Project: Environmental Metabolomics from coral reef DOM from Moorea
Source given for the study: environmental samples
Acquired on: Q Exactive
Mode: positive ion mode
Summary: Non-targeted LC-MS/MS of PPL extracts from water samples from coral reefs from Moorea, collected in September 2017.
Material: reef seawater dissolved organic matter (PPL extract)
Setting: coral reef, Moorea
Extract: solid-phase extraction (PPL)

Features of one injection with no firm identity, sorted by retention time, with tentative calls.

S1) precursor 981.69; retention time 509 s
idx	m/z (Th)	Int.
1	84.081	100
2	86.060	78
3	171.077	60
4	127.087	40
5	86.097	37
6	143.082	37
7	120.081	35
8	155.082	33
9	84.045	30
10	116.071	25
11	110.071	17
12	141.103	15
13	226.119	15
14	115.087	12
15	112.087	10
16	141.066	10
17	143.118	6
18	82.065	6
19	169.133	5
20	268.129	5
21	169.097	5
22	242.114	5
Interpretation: By mass alone: 171.077 C7H11N2O3+, 169.133 C9H17N2O+, 169.097 C8H13N2O2+, 155.082 C7H11N2O2+, 143.118 C7H15N2O+, 143.082 C6H11N2O2+, 141.103 C7H13N2O+, 141.066 C6H9N2O2+, 127.087 C6H11N2O+, 120.081 C8H10N+, 116.071 C5H10NO2+, 115.087 C5H11N2O+, 112.087 C5H10N3+, 110.071 C5H8N3+, 86.097 C5H12N+, 86.060 C4H8NO+, 84.081 C5H10N+, 84.045 C4H6NO+, 82.065 C5H8N+. No confident formula. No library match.

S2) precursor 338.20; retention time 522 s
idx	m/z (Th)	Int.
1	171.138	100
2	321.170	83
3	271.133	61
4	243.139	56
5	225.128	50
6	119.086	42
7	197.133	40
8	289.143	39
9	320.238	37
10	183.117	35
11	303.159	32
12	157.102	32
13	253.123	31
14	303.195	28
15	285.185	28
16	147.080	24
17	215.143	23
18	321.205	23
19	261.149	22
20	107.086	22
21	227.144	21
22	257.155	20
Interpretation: Likely calcium adduct ion: CaC17H32NO3+. (p = 0.54)

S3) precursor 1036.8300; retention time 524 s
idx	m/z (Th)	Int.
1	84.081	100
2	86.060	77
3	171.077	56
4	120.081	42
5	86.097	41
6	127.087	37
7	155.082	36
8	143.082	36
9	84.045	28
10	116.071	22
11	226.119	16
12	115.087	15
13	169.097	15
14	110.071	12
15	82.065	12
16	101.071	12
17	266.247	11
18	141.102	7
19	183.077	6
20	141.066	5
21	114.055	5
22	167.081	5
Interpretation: By mass alone: 171.077 C7H11N2O3+, 169.097 C8H13N2O2+, 167.081 C8H11N2O2+, 155.082 C7H11N2O2+, 143.082 C6H11N2O2+, 141.102 C7H13N2O+, 141.066 C6H9N2O2+, 127.087 C6H11N2O+, 120.081 C8H10N+, 116.071 C5H10NO2+, 115.087 C5H11N2O+, 114.055 C5H8NO2+, 110.071 C5H8N3+, 101.071 C4H9N2O+, 86.097 C5H12N+, 86.060 C4H8NO+, 84.081 C5H10N+, 84.045 C4H6NO+, 82.065 C5H8N+. No confident formula. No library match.

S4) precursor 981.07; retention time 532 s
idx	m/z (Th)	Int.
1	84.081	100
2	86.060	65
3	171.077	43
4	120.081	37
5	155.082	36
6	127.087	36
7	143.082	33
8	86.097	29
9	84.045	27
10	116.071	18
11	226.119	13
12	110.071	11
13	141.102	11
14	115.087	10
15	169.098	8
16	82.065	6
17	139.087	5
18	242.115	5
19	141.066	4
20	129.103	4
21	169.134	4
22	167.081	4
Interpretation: By mass alone: 171.077 C7H11N2O3+, 169.098 C8H13N2O2+, 155.082 C7H11N2O2+, 143.082 C6H11N2O2+, 141.102 C7H13N2O+, 139.087 C7H11N2O+, 127.087 C6H11N2O+, 120.081 C8H10N+, 116.071 C5H10NO2+, 115.087 C5H11N2O+, 110.071 C5H8N3+, 86.097 C5H12N+, 86.060 C4H8NO+, 84.081 C5H10N+, 84.045 C4H6NO+, 82.065 C5H8N+. No confident formula. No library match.

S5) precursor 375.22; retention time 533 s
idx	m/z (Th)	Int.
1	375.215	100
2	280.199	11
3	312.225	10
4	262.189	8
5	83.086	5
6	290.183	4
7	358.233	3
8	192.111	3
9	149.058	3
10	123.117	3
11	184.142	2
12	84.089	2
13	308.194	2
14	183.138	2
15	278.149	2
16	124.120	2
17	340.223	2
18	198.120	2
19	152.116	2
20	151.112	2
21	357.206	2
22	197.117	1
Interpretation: By mass alone: 151.112 C10H15O+, 123.117 C9H15+, 83.086 C6H11+. No confident formula. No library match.

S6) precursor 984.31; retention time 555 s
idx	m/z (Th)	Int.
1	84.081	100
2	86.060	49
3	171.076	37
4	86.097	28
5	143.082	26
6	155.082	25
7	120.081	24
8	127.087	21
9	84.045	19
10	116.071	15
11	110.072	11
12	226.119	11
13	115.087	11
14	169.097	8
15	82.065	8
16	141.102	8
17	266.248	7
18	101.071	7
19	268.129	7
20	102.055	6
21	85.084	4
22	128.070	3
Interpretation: By mass alone: 171.076 C7H11N2O3+, 169.097 C8H13N2O2+, 155.082 C7H11N2O2+, 143.082 C6H11N2O2+, 141.102 C7H13N2O+, 127.087 C6H11N2O+, 120.081 C8H10N+, 116.071 C5H10NO2+, 115.087 C5H11N2O+, 110.072 C5H8N3+, 102.055 C4H8NO2+, 101.071 C4H9N2O+, 86.097 C5H12N+, 86.060 C4H8NO+, 84.081 C5H10N+, 84.045 C4H6NO+, 82.065 C5H8N+. No confident formula. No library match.

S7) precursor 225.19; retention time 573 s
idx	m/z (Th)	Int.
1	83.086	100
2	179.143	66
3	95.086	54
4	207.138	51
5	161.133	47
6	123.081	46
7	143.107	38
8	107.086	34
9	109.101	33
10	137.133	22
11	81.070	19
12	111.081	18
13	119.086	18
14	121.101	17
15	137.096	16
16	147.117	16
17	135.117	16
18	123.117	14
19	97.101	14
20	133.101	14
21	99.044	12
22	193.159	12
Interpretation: No confident formula. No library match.

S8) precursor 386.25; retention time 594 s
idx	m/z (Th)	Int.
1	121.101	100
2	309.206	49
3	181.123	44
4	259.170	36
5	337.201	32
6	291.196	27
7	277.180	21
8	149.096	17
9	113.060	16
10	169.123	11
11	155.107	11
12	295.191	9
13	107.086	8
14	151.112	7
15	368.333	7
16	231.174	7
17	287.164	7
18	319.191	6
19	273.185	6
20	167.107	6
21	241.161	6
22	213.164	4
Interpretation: By mass alone: 169.123 C10H17O2+, 167.107 C10H15O2+, 155.107 C9H15O2+, 151.112 C10H15O+, 149.096 C10H13O+, 121.101 C9H13+, 113.060 C6H9O2+, 107.086 C8H11+. No confident formula. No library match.

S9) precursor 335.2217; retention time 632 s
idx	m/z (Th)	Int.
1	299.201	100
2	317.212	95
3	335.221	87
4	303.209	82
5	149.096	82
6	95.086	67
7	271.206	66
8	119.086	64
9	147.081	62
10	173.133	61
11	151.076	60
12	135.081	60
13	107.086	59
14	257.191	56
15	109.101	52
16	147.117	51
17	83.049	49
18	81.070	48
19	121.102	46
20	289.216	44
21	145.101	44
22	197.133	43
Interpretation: By mass alone: 173.133 C13H17+, 151.076 C9H11O2+, 149.096 C10H13O+, 147.117 C11H15+, 145.101 C11H13+, 135.081 C9H11O+, 121.102 C9H13+, 119.086 C9H11+, 109.101 C8H13+, 107.086 C8H11+, 95.086 C7H11+, 83.049 C5H7O+, 81.070 C6H9+. No confident formula. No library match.

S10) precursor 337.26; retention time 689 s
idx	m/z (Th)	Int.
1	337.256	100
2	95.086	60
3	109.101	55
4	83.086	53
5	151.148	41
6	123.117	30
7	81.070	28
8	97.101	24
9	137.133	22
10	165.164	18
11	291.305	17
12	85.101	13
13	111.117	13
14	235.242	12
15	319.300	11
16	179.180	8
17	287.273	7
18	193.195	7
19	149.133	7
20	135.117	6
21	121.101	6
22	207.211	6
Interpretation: By mass alone: 165.164 C12H21+, 151.148 C11H19+, 149.133 C11H17+, 137.133 C10H17+, 135.117 C10H15+, 123.117 C9H15+, 121.101 C9H13+, 111.117 C8H15+, 109.101 C8H13+, 97.101 C7H13+, 95.086 C7H11+, 85.101 C6H13+, 83.086 C6H11+, 81.070 C6H9+. No confident formula. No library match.

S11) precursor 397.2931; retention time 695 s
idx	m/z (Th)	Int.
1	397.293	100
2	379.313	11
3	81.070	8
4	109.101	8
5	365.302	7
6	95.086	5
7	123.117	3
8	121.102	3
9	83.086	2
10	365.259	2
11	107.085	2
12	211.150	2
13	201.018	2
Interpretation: By mass alone: 123.117 C9H15+, 109.101 C8H13+, 107.085 C8H11+, 95.086 C7H11+, 83.086 C6H11+, 81.070 C6H9+. No confident formula. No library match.

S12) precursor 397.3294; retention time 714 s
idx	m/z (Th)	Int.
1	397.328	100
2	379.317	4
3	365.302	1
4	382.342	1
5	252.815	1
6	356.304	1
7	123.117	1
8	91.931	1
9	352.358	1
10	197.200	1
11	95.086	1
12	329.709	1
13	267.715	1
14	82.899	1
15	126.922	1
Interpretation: By mass alone: 123.117 C9H15+, 95.086 C7H11+. No confident formula. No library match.

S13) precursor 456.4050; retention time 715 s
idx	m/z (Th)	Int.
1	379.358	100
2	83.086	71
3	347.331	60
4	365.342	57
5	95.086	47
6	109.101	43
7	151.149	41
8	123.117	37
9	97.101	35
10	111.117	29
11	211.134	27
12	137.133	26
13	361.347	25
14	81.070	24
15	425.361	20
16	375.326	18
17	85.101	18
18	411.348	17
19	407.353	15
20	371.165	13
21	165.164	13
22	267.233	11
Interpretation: By mass alone: 165.164 C12H21+, 151.149 C11H19+, 137.133 C10H17+, 123.117 C9H15+, 111.117 C8H15+, 109.101 C8H13+, 97.101 C7H13+, 95.086 C7H11+, 85.101 C6H13+, 83.086 C6H11+, 81.070 C6H9+. No confident formula. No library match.

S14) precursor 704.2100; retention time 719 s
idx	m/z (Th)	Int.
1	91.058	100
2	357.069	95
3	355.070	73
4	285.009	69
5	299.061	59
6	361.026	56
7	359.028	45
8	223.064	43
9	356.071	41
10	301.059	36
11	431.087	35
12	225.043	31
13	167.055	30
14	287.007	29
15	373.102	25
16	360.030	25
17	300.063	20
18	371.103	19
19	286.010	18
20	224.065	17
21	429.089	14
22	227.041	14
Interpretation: No confident formula. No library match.

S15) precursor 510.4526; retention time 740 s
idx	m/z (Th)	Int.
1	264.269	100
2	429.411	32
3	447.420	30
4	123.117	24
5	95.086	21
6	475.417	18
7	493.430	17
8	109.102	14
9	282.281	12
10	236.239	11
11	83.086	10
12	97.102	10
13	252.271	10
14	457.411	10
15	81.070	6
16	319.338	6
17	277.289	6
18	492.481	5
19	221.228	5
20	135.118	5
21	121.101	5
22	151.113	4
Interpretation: By mass alone: 123.117 C9H15+, 109.102 C8H13+, 97.102 C7H13+, 95.086 C7H11+, 83.086 C6H11+, 81.070 C6H9+. No confident formula. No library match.

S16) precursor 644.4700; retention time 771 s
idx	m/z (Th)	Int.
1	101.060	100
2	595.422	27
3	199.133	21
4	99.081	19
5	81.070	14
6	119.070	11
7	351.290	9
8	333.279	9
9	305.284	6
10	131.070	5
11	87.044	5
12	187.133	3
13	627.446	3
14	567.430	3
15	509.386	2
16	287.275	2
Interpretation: By mass alone: 131.070 C6H11O3+, 119.070 C5H11O3+, 101.060 C5H9O2+, 99.081 C6H11O+, 81.070 C6H9+. No confident formula. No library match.
